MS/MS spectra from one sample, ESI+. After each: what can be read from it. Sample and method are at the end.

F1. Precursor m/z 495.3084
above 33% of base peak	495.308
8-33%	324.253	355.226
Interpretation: Best ion formula, uncertain: C29H44NaO5+. This scan alone may not settle the call. Retention 15.1 min.

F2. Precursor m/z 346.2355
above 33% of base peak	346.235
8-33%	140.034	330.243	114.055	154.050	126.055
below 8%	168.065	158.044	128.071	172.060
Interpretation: Candidate ion formulas, none certain: C21H32NO3+ (80% of fragment height). If right, neutral C21H31NO3, [M+H]+. If C21H32NO3+: fragment formulas: 168.065 C8H10NO3+, 154.050 C7H8NO3+, 140.034 C6H6NO3+, 128.071 C6H10NO2+, 126.055 C6H8NO2+, 114.055 C5H8NO2+. Retention 14.9 min.

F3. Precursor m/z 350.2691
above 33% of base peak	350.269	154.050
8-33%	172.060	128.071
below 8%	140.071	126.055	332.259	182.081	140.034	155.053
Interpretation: Ion C21H36NO3+, likely [M+H]+ of C21H35NO3; structure open. Retention 15.5 min.
Fragment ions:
- m/z 126.055 C6H8NO2+
- m/z 128.071 C6H10NO2+
- m/z 140.034 C6H6NO3+
- m/z 140.071 C7H10NO2+
- m/z 154.050 C7H8NO3+
- m/z 182.081 C9H12NO3+
- m/z 332.259 C21H34NO2+ (H2O lost)
- m/z 350.269 precursor

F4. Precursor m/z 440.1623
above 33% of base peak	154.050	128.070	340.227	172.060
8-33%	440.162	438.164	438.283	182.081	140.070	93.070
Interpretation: Low-mass fragments fit 93.070 C7H9+. Retention 14.7 min.

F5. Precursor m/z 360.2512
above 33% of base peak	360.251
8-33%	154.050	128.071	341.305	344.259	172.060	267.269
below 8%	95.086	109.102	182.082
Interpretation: Ion C20H35NNaO3+, likely [M+Na]+ of C20H35NO3; structure open. This ion alone may not settle the call. Retention 15.6 min.
Fragment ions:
- m/z 95.086 C7H11+
- m/z 109.102 C8H13+
- m/z 128.071 C6H10NO2+
- m/z 154.050 C7H8NO3+
- m/z 182.082 C9H12NO3+
- m/z 267.269 C18H35O+ (C2NNaO2 lost)
- m/z 360.251 precursor

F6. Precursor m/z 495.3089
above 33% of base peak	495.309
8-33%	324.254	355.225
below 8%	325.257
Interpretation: Best ion formula, uncertain: C29H44NaO5+. This scan alone may not settle the call. Retention 15.2 min.

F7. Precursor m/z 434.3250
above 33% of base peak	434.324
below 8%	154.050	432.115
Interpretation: Ion C24H45NNaO4+, likely [M+Na]+ of C24H45NO4; structure open. This ion alone may not settle the call. Retention 15.4 min.
Fragment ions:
- m/z 154.050 C7H8NO3+
- m/z 434.324 precursor

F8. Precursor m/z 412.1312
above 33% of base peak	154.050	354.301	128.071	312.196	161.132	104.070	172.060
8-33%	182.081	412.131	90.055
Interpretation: Low-mass fragments fit 161.132 C12H17+, 104.070 C4H10NO2+, 90.055 C3H8NO2+. Retention 14.8 min.

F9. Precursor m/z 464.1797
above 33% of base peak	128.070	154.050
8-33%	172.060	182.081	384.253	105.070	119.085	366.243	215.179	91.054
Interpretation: Candidate ion formulas, none certain: C25H26N3O6+ (87% of fragment height). If right, neutral C25H25N3O6, [M+H]+. If C25H26N3O6+: main product ions: 182.081 C9H12NO3+, 172.060 C7H10NO4+, 154.050 C7H8NO3+, 128.070 C6H10NO2+, 119.085 C9H11+, 105.070 C8H9+, 91.054 C7H7+. Retention 15.2 min.

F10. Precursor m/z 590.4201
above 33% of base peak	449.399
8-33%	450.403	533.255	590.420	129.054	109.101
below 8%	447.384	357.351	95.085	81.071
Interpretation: Best ion formula, uncertain: C31H61NO7P+. Likely class: Glycerophospholipids. Retention 15.2 min.
Fragment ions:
- m/z 81.071 C6H9+
- m/z 95.085 C7H11+
- m/z 109.101 C8H13+
- m/z 129.054 C6H9O3+
- m/z 357.351 C26H45+
- m/z 447.384 C29H51O3+
- m/z 449.399 C29H53O3+
- m/z 590.420 precursor

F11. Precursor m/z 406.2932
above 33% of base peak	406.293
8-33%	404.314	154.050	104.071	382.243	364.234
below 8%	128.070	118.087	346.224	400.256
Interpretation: Composition C22H41NNaO4+; not identified further. This ion alone may not settle the call. Retention 15.3 min.

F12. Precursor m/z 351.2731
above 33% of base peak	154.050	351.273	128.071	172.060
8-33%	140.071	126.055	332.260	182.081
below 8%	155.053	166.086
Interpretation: Best ion formula, uncertain: C21H36NO3+. What was isolated is the M+1 isotope of that ion. Retention 15.5 min.

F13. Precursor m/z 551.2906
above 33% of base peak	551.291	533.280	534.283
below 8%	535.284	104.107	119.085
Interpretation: Mass differences fit H2O to 533.280. Low-mass fragments fit 119.085 C9H11+, 104.107 C5H14NO+. Candidate ion formulas, none certain: C35H39N2O4+ (89% of fragment height). Retention 14.7 min.

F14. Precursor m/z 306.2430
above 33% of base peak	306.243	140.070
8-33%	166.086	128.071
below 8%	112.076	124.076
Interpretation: Best ion formula, uncertain: C19H32NO2+. Retention 15.0 min.
Fragment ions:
- m/z 112.076 C6H10NO+
- m/z 124.076 C7H10NO+
- m/z 128.071 C6H10NO2+
- m/z 140.070 C7H10NO2+
- m/z 166.086 C9H12NO2+
- m/z 306.243 precursor

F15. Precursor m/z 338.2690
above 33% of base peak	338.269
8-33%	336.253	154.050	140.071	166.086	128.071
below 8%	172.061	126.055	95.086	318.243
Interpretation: Composition C20H36NO3+; not identified further. Retention 15.4 min.
Fragment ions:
- m/z 95.086 C7H11+
- m/z 126.055 C6H8NO2+
- m/z 128.071 C6H10NO2+
- m/z 140.071 C7H10NO2+
- m/z 154.050 C7H8NO3+
- m/z 166.086 C9H12NO2+
- m/z 338.269 precursor

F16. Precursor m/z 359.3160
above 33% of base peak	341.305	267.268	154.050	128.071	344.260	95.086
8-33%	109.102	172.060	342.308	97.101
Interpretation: A weak lead: MG 18:0, C21H42O4, [M+H]+. Retention 15.6 min.
Fragment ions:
- m/z 95.086 C7H11+
- m/z 97.101 C7H13+
- m/z 109.102 C8H13+
- m/z 267.268 C18H35O+ (C3H8O3 lost)
- m/z 341.305 C21H41O3+ (H2O lost)

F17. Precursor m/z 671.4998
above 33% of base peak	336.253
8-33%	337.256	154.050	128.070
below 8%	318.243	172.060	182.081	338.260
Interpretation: Best ion formula, uncertain: C40H67N2O6+. Retention 14.9 min.
Fragment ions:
- m/z 128.070 C6H10NO2+
- m/z 154.050 C7H8NO3+
- m/z 172.060 C7H10NO4+
- m/z 318.243 C20H32NO2+
- m/z 336.253 C20H34NO3+

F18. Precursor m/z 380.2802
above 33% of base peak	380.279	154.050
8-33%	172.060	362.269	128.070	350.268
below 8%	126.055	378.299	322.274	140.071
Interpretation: Ion C22H38NO4+, likely [M+H]+ of C22H37NO4; structure open. Retention 14.6 min.
Fragment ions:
- m/z 126.055 C6H8NO2+
- m/z 128.070 C6H10NO2+
- m/z 140.071 C7H10NO2+
- m/z 154.050 C7H8NO3+
- m/z 172.060 C7H10NO4+
- m/z 322.274 C20H36NO2+ (C2H2O2 lost)
- m/z 350.268 C21H36NO3+ (CH2O lost)
- m/z 362.269 C22H36NO3+ (H2O lost)
- m/z 380.279 precursor

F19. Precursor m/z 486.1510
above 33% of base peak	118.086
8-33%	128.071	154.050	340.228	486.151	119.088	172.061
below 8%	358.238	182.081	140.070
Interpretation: Low-mass fragments fit 154.050 C7H8NO3+, 118.086 C5H12NO2+. Retention 15.1 min.

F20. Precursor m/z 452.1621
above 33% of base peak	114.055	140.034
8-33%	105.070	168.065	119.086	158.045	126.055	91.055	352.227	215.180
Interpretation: Low-mass fragments fit 140.034 C6H6NO3+, 119.086 C9H11+, 114.055 C5H8NO2+, 105.070 C8H9+, 91.055 C7H7+. Candidate ion formulas, none certain: C24H26N3O4S+ (91% of fragment height); C25H27NO5P+ (91% of fragment height). Retention 14.7 min.

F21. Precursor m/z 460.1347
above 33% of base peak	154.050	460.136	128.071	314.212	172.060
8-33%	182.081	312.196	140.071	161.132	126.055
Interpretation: Low-mass fragments fit 161.132 C12H17+, 140.071 C7H10NO2+. Retention 14.7 min.

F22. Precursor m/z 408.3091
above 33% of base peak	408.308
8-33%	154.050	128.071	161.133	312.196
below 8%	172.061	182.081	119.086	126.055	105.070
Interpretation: Best ion formula, uncertain: C24H42NO4+. Retention 14.8 min.
Fragment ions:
- m/z 105.070 C8H9+
- m/z 119.086 C9H11+
- m/z 126.055 C6H8NO2+
- m/z 128.071 C6H10NO2+
- m/z 154.050 C7H8NO3+
- m/z 161.133 C12H17+
- m/z 172.061 C7H10NO4+
- m/z 182.081 C9H12NO3+
- m/z 408.308 precursor

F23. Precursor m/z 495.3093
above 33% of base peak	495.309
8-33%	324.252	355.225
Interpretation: Best ion formula, uncertain: C29H44NaO5+. This scan alone may not settle the call. Retention 15.2 min.

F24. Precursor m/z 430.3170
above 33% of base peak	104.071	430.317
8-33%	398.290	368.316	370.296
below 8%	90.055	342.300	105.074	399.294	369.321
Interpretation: Best ion formula, uncertain: C23H44NO6+. Retention 15.5 min.
Fragment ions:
- m/z 90.055 C3H8NO2+
- m/z 104.071 C4H10NO2+
- m/z 342.300 C20H40NO3+ (C3H4O3 lost)
- m/z 368.316 C22H42NO3+ (CH2O3 lost)
- m/z 370.296 C21H40NO4+ (C2H4O2 lost)
- m/z 398.290 C22H40NO5+ (CH4O lost)
- m/z 430.317 precursor

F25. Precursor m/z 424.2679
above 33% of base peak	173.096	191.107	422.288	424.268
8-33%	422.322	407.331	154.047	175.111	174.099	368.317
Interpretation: No confident match or formula. Retention 15.3 min.

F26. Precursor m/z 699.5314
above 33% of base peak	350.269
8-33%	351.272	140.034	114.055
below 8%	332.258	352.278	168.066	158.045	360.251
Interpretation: Best ion formula, uncertain: C42H71N2O6+. Retention 15.7 min.
Fragment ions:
- m/z 114.055 C5H8NO2+
- m/z 140.034 C6H6NO3+
- m/z 332.258 C21H34NO2+
- m/z 350.269 C21H36NO3+

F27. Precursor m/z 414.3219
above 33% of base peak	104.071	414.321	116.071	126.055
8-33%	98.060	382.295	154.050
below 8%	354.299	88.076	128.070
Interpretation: Ion C23H44NO5+, likely [M+H]+ of C23H43NO5; structure open. Retention 14.9 min.
Fragment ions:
- m/z 88.076 C4H10NO+
- m/z 98.060 C5H8NO+
- m/z 104.071 C4H10NO2+
- m/z 116.071 C5H10NO2+
- m/z 126.055 C6H8NO2+
- m/z 128.070 C6H10NO2+
- m/z 154.050 C7H8NO3+
- m/z 354.299 C21H40NO3+ (C2H4O2 lost)
- m/z 382.295 C22H40NO4+ (CH4O lost)
- m/z 414.321 precursor

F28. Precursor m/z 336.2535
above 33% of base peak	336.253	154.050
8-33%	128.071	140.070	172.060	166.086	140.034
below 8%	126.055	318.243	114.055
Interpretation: Ion C20H34NO3+, likely [M+H]+ of C20H33NO3; structure open. Retention 15.4 min.
Fragment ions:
- m/z 114.055 C5H8NO2+
- m/z 126.055 C6H8NO2+
- m/z 128.071 C6H10NO2+
- m/z 140.034 C6H6NO3+
- m/z 140.070 C7H10NO2+
- m/z 154.050 C7H8NO3+
- m/z 166.086 C9H12NO2+
- m/z 318.243 C20H32NO2+ (H2O lost)
- m/z 336.253 precursor

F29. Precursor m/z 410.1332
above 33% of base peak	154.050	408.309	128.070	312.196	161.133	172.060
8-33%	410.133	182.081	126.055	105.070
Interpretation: Low-mass fragments fit 161.133 C12H17+, 126.055 C6H8NO2+, 105.070 C8H9+. Retention 14.8 min.

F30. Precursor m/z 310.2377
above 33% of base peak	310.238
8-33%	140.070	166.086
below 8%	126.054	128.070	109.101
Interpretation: [M+H]+ of C18H31NO3; a weak lead is CCCCCCCCCCCC(=O)c1c(O)c(C)n(C)c1O or something close to it. Retention 15.1 min.
Fragment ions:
- m/z 109.101 C8H13+
- m/z 126.054 C6H8NO2+
- m/z 128.070 C6H10NO2+
- m/z 140.070 C7H10NO2+
- m/z 166.086 C9H12NO2+
- m/z 310.238 precursor
Structure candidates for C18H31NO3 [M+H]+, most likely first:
- CCCCCCCCCCCC(=O)c1c(O)c(C)n(C)c1O, p=0.43
- 2-dodecanimidoyl-3,4-dihydroxycyclohex-2-en-1-one, CCCCCCCCCCCC(=N)C1=C(O)C(O)CCC1=O, p=0.03
- other, p=0.54

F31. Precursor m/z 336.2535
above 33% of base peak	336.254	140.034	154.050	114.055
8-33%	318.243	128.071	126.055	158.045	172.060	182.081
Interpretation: Ion C20H34NO3+, likely [M+H]+ of C20H33NO3; structure open. Retention 14.9 min.
Fragment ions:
- m/z 114.055 C5H8NO2+
- m/z 126.055 C6H8NO2+
- m/z 128.071 C6H10NO2+
- m/z 140.034 C6H6NO3+
- m/z 154.050 C7H8NO3+
- m/z 182.081 C9H12NO3+
- m/z 318.243 C20H32NO2+ (H2O lost)
- m/z 336.254 precursor

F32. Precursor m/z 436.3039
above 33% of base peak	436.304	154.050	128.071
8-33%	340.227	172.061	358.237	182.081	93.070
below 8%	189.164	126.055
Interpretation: Best ion formula, uncertain: C23H43NNaO5+. This ion alone may not settle the call. Retention 14.8 min.
Fragment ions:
- m/z 93.070 C7H9+
- m/z 126.055 C6H8NO2+
- m/z 128.071 C6H10NO2+
- m/z 154.050 C7H8NO3+
- m/z 172.061 C7H10NO4+
- m/z 182.081 C9H12NO3+
- m/z 189.164 C14H21+
- m/z 436.304 precursor

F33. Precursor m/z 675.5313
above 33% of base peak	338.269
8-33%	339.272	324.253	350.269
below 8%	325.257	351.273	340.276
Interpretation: The ion at 338.269 would be the monomer if this is a proton-bound dimer. Candidate ion formulas, none certain: C37H75N2O6S+ (100% of fragment height). Retention 15.7 min.

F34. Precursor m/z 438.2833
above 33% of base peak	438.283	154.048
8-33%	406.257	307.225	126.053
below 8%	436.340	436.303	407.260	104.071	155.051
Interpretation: Mass differences fit CH4O to 406.257. Low-mass fragments fit 104.071 C4H10NO2+. Retention 15.7 min.

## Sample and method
Source: Melophlus (sponge)
Study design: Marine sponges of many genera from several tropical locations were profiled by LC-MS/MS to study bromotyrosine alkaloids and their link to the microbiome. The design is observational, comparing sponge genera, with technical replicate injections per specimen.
Extract: dichloromethane-methanol (1:1)
Method: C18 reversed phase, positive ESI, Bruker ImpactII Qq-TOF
Material: frozen sponge tissue
Setting: Guam
Project: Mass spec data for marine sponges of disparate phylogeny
